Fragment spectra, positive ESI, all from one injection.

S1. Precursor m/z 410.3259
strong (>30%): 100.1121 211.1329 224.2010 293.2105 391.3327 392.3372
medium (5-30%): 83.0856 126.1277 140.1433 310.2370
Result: Low-mass fragments fit 140.1433 C9H18N+, 126.1277 C8H16N+, 100.1121 C6H14N+, 83.0856 C6H11+. RT 3.4 min.

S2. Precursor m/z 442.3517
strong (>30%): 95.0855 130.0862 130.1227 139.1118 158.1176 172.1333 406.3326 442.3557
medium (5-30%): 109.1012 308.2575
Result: Neutral losses: 2 H2O to 406.3326. Low-mass fragments fit 109.1012 C8H13+, 95.0855 C7H11+. Ranked ion formulas (unconfirmed): C25H48NO5+, score 0.47. RT 3.4 min.

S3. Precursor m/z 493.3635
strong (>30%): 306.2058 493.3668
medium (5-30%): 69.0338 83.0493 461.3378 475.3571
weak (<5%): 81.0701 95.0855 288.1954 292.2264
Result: Neutral losses: CH4O to 461.3378. Low-mass fragments fit 95.0855 C7H11+, 83.0493 C5H7O+, 81.0701 C6H9+, 69.0338 C4H5O+. RT 3.4 min.

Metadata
Source given for the study: environmental samples
MS platform: Q Exactive
Study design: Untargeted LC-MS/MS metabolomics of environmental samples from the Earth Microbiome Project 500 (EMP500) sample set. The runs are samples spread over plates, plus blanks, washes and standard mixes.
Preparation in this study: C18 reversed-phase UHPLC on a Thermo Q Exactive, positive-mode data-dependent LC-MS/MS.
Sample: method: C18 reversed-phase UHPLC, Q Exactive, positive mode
Data set: EMP 500 Metabolomics
Tags: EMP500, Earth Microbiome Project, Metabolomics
